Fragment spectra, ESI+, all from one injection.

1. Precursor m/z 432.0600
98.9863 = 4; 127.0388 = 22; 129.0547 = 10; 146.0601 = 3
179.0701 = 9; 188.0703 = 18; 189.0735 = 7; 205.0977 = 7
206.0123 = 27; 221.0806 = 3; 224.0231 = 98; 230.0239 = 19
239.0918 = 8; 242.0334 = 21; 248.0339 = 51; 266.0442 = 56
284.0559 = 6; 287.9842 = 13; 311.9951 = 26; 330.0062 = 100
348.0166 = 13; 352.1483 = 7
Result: Low-mass fragments fit 129.0547 C6H9O3+, 127.0388 C6H7O3+. Eluted at 64 s.

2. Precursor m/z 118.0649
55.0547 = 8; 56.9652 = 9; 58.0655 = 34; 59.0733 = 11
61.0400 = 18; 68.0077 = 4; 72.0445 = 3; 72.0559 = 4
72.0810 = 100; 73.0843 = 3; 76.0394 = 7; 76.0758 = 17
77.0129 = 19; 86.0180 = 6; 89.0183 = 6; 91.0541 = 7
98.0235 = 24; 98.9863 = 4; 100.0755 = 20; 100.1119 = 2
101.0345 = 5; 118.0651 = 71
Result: Best ion formula, uncertain: C8H8N+. Eluted at 58 s.

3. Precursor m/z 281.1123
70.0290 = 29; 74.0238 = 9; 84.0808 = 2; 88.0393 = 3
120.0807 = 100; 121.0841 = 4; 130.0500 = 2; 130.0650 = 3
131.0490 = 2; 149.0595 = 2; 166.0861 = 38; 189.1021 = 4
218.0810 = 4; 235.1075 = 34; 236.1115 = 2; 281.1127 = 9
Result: [M+H]+ of C13H16N2O5; best candidate, uncertain: beta-aspartyl-phenylalanine, NC(CC(=O)NC(Cc1ccccc1)C(=O)O)C(=O)O. Confidence 0.62. Eluted at 62 s.
Chance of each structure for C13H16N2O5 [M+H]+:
  beta-aspartyl-phenylalanine, NC(CC(=O)NC(Cc1ccccc1)C(=O)O)C(=O)O: 62%
  Asp-Phe, NC(CC(=O)O)C(=O)NC(Cc1ccccc1)C(=O)O: 5%
  other: 33%
Annotated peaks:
  70.0290 C3H4NO+
  74.0238 C2H4NO2+
  120.0807 C8H10N+
  166.0861 C9H12NO2+
  189.1021 C11H13N2O+
  235.1075 C12H15N2O3+
  281.1127 C13H17N2O5+ precursor

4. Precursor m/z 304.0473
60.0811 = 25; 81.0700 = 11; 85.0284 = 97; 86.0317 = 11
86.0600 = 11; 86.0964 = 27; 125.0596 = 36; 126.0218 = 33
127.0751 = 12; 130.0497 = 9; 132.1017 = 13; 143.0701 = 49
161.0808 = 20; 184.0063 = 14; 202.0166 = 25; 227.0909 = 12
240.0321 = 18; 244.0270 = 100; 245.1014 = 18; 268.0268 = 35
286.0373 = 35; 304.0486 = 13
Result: C11H14NO7S+; most likely C11H13NO7S as [M+H]+. No structure assigned. Confidence 0.72. Eluted at 55 s.
Annotated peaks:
  60.0811 C3H10N+
  81.0700 C6H9+
  85.0284 C4H5O2+
  86.0600 C4H8NO+
  125.0596 C7H9O2+
  126.0218 C2H8NO3S+
  127.0751 C7H11O2+
  130.0497 C5H8NO3+
  143.0701 C7H11O3+
  184.0063 C7H6NO3S+
  202.0166 C7H8NO4S+
  240.0321 C10H10NO4S+
  244.0270 C9H10NO5S+
  268.0268 C11H10NO5S+
  286.0373 C11H12NO6S+
  304.0486 C11H14NO7S+ precursor

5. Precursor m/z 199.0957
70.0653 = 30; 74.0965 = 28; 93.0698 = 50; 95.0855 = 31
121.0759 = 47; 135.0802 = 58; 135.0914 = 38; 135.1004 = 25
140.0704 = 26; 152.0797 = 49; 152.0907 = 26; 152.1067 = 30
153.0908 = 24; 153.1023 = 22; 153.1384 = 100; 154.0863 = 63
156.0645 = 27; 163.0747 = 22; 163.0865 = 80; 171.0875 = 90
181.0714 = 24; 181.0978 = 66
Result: Neutral losses: 2 H2O to 163.0747, CH2O2 to 153.0908, CH2O2 + H2O to 135.0802. Low-mass fragments fit 154.0863 C8H12NO2+, 153.1023 C8H13N2O+, 140.0704 C7H10NO2+, 135.0914 C8H11N2+, 135.0802 C9H11O+, 121.0759 C7H9N2+, 95.0855 C7H11+, 93.0698 C7H9+, 70.0653 C4H8N+. Eluted at 56 s.

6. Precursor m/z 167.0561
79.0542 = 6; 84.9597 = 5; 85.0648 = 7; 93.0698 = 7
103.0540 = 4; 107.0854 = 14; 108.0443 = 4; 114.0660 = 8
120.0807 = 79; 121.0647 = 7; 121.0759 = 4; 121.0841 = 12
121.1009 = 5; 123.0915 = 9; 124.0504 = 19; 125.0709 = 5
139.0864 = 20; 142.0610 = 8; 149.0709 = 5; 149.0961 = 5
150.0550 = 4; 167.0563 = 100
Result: C6H7N4O2+; most likely C6H6N4O2 as [M+H]+. No structure assigned. Eluted at 59 s.

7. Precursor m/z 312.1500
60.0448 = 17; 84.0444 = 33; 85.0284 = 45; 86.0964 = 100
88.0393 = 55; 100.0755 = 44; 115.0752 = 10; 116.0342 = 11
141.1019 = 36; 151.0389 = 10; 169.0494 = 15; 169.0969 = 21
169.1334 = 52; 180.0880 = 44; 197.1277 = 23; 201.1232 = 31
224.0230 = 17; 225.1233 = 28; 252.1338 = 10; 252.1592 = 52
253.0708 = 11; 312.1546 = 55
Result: Low-mass fragments fit 169.1334 C9H17N2O+, 169.0969 C8H13N2O2+, 141.1019 C7H13N2O+, 100.0755 C5H10NO+, 88.0393 C3H6NO2+, 86.0964 C5H12N+, 85.0284 C4H5O2+, 84.0444 C4H6NO+, 60.0448 C2H6NO+. Eluted at 65 s.

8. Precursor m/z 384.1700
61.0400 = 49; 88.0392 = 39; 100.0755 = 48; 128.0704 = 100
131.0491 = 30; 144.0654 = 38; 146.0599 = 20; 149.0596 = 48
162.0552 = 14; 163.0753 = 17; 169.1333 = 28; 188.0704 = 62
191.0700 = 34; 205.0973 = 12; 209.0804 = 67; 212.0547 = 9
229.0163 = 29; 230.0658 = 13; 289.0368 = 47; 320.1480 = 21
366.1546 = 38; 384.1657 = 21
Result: Low-mass fragments fit 169.1333 C9H17N2O+, 144.0654 C6H10NO3+, 128.0704 C6H10NO2+, 100.0755 C5H10NO+, 88.0392 C3H6NO2+. Eluted at 55 s.

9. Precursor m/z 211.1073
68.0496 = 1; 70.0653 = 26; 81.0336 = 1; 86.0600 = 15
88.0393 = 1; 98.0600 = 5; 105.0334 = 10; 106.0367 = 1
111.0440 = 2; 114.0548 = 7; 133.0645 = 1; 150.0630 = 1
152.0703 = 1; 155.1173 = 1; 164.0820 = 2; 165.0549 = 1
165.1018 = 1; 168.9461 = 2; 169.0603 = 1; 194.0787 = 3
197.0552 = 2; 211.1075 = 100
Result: [M+H]+ of C10H14N2O3; a weak lead is Cyclic-Pro-hyp, O=C1C2CC(O)CN2C(=O)C2CCCN12 or something close to it. Class: Carboxylic acids and derivatives. Confidence 0.57. Eluted at 61 s.
Chance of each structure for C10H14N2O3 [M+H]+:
  Cyclic-Pro-hyp, O=C1C2CC(O)CN2C(=O)C2CCCN12: 57%
  other: 43%
Annotated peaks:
  68.0496 C4H6N+
  70.0653 C4H8N+
  86.0600 C4H8NO+
  98.0600 C5H8NO+
  105.0334 C7H5O+
  111.0440 C6H7O2+
  114.0548 C5H8NO2+
  133.0645 C9H9O+
  155.1173 C8H15N2O+
  165.1018 C9H13N2O+
  169.0603 C7H9N2O3+
  211.1075 C10H15N2O3+ precursor

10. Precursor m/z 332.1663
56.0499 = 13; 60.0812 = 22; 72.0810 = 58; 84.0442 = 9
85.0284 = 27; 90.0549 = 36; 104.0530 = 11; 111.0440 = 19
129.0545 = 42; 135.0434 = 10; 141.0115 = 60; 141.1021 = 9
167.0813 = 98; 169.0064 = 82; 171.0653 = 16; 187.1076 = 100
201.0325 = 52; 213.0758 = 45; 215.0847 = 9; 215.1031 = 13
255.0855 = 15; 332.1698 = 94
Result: Low-mass fragments fit 129.0545 C6H9O3+, 111.0440 C6H7O2+, 90.0549 C3H8NO2+, 85.0284 C4H5O2+, 84.0442 C4H6NO+, 72.0810 C4H10N+, 60.0812 C3H10N+, 56.0499 C3H6N+. Eluted at 55 s.

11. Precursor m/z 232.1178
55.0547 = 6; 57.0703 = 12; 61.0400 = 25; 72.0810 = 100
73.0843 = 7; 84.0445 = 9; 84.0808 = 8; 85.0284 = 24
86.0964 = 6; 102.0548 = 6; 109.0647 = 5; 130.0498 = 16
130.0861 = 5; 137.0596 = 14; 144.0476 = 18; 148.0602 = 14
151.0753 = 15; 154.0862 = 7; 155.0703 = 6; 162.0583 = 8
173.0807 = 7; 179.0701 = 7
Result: Best ion formula, uncertain: C10H18NO5+. Confidence 0.63. Eluted at 66 s.
Annotated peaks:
  55.0547 C4H7+
  57.0703 C4H9+
  72.0810 C4H10N+
  84.0445 C4H6NO+
  84.0808 C5H10N+
  85.0284 C4H5O2+
  86.0964 C5H12N+
  102.0548 C4H8NO2+
  109.0647 C7H9O+
  130.0498 C5H8NO3+
  130.0861 C6H12NO2+
  137.0596 C8H9O2+
  148.0602 C5H10NO4+
  151.0753 C9H11O2+
  154.0862 C8H12NO2+
  155.0703 C8H11O3+
  173.0807 C8H13O4+
  179.0701 C10H11O3+

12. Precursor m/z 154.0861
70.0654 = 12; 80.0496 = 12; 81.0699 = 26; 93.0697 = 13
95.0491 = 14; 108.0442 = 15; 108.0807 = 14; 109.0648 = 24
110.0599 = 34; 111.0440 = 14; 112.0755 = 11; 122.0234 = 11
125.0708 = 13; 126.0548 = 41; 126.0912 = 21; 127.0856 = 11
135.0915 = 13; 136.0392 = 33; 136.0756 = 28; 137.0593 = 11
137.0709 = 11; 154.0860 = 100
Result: Best ion formula, uncertain: C8H12NO2+. Confidence 0.87. Eluted at 59 s.
Annotated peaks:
  70.0654 C4H8N+
  80.0496 C5H6N+
  81.0699 C6H9+
  93.0697 C7H9+
  95.0491 C6H7O+
  108.0442 C6H6NO+
  108.0807 C7H10N+
  109.0648 C7H9O+
  110.0599 C6H8NO+
  111.0440 C6H7O2+
  112.0755 C6H10NO+
  126.0548 C6H8NO2+
  126.0912 C7H12NO+
  136.0756 C8H10NO+
  137.0593 C8H9O2+
  154.0860 C8H12NO2+ precursor

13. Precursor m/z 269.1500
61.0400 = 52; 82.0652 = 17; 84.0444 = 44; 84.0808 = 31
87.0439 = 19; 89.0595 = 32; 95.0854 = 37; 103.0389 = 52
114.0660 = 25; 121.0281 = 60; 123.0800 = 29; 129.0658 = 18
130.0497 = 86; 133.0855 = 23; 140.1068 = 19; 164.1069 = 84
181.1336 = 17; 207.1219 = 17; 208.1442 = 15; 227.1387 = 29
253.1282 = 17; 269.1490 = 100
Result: C13H21N2O4+; most likely C13H20N2O4 as [M+H]+. No structure assigned. Confidence 0.76. Eluted at 55 s.
Annotated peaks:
  82.0652 C5H8N+
  84.0444 C4H6NO+
  84.0808 C5H10N+
  87.0439 C4H7O2+
  89.0595 C4H9O2+
  95.0854 C7H11+
  103.0389 C4H7O3+
  121.0281 C7H5O2+
  123.0800 C8H11O+
  129.0658 C5H9N2O2+
  130.0497 C5H8NO3+
  133.0855 C6H13O3+
  140.1068 C8H14NO+
  164.1069 C10H14NO+
  181.1336 C10H17N2O+
  227.1387 C11H19N2O3+
  269.1490 C13H21N2O4+ precursor

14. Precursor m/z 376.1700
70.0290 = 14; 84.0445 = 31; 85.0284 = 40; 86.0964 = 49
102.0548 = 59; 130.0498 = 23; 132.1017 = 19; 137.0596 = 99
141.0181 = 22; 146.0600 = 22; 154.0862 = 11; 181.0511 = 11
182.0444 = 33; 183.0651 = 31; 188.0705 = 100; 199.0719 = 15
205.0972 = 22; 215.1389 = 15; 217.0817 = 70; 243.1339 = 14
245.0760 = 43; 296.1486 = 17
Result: [M+H]+ of C15H25N3O8; a weak lead is Leu-Asp-Glu, CC(C)CC(N)C(=O)NC(CC(=O)O)C(=O)NC(CCC(=O)O)C(=O)O or something close to it. Confidence 0.51. Eluted at 60 s.
Annotated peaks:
  70.0290 C3H4NO+
  84.0445 C4H6NO+
  85.0284 C4H5O2+
  86.0964 C5H12N+
  102.0548 C4H8NO2+
  130.0498 C5H8NO3+
  132.1017 C6H14NO2+
  137.0596 C8H9O2+
  141.0181 C6H5O4+
  146.0600 C9H8NO+
  154.0862 C8H12NO2+
  181.0511 C12H7NO+•
  182.0444 C8H8NO4+
  183.0651 C9H11O4+
  188.0705 C11H10NO2+
  199.0719 C8H11N2O4+
  205.0972 C11H13N2O2+
  215.1389 C10H19N2O3+
  217.0817 C8H13N2O5+
  243.1339 C11H19N2O4+
  245.0760 C9H13N2O6+

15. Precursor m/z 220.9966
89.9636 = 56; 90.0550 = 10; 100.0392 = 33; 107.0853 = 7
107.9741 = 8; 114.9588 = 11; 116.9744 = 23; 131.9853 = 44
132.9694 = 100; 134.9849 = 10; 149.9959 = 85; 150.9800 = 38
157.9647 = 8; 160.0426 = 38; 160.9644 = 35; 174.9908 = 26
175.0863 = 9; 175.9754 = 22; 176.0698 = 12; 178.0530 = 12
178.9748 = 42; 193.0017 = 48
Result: Reads as inorganic or metal-containing ion. Confidence 0.80. Eluted at 66 s.

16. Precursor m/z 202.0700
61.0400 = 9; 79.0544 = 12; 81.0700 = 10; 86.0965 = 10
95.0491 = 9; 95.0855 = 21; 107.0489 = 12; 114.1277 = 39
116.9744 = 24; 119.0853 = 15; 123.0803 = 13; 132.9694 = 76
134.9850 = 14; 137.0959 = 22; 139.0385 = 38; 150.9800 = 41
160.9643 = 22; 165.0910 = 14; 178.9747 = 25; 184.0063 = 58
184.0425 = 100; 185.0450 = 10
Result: Low-mass fragments fit 123.0803 C8H11O+, 95.0491 C6H7O+. Eluted at 63 s.

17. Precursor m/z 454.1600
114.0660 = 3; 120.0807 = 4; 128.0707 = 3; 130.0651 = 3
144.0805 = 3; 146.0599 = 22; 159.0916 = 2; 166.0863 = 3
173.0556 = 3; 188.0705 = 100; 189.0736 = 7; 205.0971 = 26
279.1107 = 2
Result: Ranked ion formulas (unconfirmed): C23H24N3O7+ (score 0.72, explains 97%). Top candidate: [M+H]+ of C23H23N3O7. Assuming C23H24N3O7+: fragments: 205.0971 C11H13N2O2+, 188.0705 C11H10NO2+, 146.0599 C9H8NO+. Eluted at 62 s.

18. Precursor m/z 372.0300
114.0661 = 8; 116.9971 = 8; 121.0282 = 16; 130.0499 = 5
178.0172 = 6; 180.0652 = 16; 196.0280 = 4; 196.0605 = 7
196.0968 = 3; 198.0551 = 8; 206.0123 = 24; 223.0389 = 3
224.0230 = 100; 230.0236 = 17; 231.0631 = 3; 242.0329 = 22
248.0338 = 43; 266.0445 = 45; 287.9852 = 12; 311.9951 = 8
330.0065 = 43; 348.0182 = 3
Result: Low-mass fragments fit 130.0499 C5H8NO3+, 114.0661 C4H8N3O+. Eluted at 63 s.

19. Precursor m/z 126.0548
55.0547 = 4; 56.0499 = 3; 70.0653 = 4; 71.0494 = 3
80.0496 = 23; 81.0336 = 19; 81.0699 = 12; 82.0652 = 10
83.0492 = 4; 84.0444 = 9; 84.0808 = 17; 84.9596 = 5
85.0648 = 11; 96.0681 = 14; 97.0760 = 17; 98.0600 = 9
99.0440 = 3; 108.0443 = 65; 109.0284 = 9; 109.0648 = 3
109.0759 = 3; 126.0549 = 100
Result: C6H8NO2+; most likely C6H7NO2 as [M+H]+. No structure assigned. Confidence 0.87. Eluted at 64 s.
Annotated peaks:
  55.0547 C4H7+
  56.0499 C3H6N+
  70.0653 C4H8N+
  71.0494 C4H7O+
  80.0496 C5H6N+
  81.0336 C5H5O+
  82.0652 C5H8N+
  83.0492 C5H7O+
  84.0444 C4H6NO+
  98.0600 C5H8NO+
  99.0440 C5H7O2+
  108.0443 C6H6NO+
  109.0284 C6H5O2+
  126.0549 C6H8NO2+ precursor

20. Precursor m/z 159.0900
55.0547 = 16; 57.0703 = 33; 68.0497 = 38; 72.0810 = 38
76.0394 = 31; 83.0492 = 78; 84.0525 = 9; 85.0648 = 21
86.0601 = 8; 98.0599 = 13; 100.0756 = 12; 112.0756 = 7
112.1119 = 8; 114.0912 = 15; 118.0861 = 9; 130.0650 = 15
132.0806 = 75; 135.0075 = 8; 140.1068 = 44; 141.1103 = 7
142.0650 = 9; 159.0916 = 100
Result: C10H11N2+; most likely C10H10N2 as [M+H]+. No structure assigned. Eluted at 58 s.

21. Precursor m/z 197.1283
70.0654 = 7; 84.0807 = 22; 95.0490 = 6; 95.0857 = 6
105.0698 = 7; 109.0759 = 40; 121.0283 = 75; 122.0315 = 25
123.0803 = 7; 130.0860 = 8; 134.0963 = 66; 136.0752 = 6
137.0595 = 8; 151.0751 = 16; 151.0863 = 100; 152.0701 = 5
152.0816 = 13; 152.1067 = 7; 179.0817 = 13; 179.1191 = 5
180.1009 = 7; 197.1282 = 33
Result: Best ion formula, uncertain: C10H17N2O2+. Confidence 0.78. Eluted at 59 s.
Annotated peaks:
  70.0654 C4H8N+
  84.0807 C5H10N+
  95.0490 C6H7O+
  95.0857 C7H11+
  105.0698 C8H9+
  109.0759 C6H9N2+
  123.0803 C8H11O+
  130.0860 C6H12NO2+
  134.0963 C9H12N+
  136.0752 C8H10NO+
  137.0595 C8H9O2+
  151.0751 C9H11O2+
  151.0863 C8H11N2O+
  152.0701 C8H10NO2+
  152.1067 C9H14NO+
  180.1009 C10H14NO2+
  197.1282 C10H17N2O2+ precursor

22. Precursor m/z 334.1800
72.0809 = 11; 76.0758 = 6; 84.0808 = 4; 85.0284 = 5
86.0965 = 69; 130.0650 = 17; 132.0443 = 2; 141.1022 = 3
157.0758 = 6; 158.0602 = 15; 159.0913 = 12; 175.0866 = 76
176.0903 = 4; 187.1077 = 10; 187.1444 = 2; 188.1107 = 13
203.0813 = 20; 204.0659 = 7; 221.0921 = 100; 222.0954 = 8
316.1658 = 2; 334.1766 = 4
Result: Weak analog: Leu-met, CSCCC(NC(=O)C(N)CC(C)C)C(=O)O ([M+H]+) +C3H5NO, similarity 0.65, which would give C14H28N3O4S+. Ranked ion formulas (unconfirmed): C14H28N3O4S+ (score 0.21, explains 72%). Low-mass fragments fit 159.0913 C10H11N2+, 157.0758 C10H9N2+, 130.0650 C9H8N+, 86.0965 C5H12N+, 76.0758 C3H10NO+, 72.0809 C4H10N+. Eluted at 62 s.

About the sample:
Source: Homo sapiens
Instrument: Q Exactive
Preparation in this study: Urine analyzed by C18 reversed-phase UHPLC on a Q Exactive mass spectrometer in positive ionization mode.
This injection: clinical group: healthy; material: urine; method: C18 RP-UHPLC positive mode, Q Exactive
Title: SEED Grants - - Urine
Accession: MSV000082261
